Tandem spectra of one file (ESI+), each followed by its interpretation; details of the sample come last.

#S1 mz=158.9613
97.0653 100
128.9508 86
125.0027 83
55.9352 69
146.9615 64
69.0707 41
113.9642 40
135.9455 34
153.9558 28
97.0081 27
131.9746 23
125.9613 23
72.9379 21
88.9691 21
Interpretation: Likely inorganic or metal-containing ion. It comes off at 1.9 min.

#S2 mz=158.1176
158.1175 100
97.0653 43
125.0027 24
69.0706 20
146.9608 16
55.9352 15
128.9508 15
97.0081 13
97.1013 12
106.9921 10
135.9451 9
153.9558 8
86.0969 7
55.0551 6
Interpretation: C8H16NO2+; most likely C8H15NO2 as [M+H]+. No structure assigned. It comes off at 2.0 min.

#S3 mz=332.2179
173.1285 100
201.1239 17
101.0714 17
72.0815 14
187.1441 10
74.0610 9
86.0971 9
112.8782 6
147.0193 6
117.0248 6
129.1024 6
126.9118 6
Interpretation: C15H30N3O5+; most likely C15H29N3O5 as [M+H]+. No structure assigned. It comes off at 2.0 min.
Possible structures for C15H29N3O5 [M+H]+ (probability): Thr-Val-Leu, CC(C)CC(NC(=O)C(NC(=O)C(N)C(C)O)C(C)C)C(=O)O (21%); Thr-Val-Ile, CCC(C)C(NC(=O)C(NC(=O)C(N)C(C)O)C(C)C)C(=O)O (9%); something else (70%)

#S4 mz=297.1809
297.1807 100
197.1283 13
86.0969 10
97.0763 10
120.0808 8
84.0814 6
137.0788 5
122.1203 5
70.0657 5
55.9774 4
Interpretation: Best ion formula, uncertain: C15H25N2O4+. This scan alone may not settle the call. It comes off at 2.0 min.

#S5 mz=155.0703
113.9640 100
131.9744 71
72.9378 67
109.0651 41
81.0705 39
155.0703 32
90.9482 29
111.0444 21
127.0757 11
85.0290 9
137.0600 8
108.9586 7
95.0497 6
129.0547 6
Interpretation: Ion formula C8H11O3+; adduct and structure open. Some main peaks are unassigned, so the spectrum may be mixed. It comes off at 2.1 min.

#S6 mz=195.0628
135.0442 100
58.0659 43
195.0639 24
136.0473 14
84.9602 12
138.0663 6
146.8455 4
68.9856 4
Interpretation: Best ion formula, uncertain: C8H12NaO4+. This ion alone may not settle the call. It comes off at 2.1 min.

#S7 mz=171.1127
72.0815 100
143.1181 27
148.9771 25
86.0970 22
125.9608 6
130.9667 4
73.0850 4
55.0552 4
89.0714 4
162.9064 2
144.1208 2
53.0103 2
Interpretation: C8H15N2O2+; most likely C8H14N2O2 as [M+H]+. No structure assigned. Class: Carboxylic acids and derivatives. It comes off at 2.1 min.
Possible structures for C8H14N2O2 [M+H]+ (probability): 2-methyl-5-propan-2-yl-2,5-dihydropyrazine-3,6-diol, CC1N=C(O)C(C(C)C)N=C1O (35%); something else (65%)

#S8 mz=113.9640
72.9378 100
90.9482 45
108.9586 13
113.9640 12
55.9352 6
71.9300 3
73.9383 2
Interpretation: Likely inorganic or metal-containing ion. It comes off at 2.1 min.

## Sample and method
Organism: Rattus norvegicus
MS platform: Q Exactive
Preparation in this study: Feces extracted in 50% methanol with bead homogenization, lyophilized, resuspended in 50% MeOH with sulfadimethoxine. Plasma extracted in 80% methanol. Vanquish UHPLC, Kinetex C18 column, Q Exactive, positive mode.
Sample metadata: time: time point 4; treatment: control diet; latitude and longitude as deposited: 42.06 N, 87.67 W; material: feces; method: C18 reverse phase, positive mode, Q Exactive; strain: Sprague Dawley; extract: methanol-water methanol-water (1:1); sleep: sleep deprivation
Project: ONR Primary - Stool and Plasma
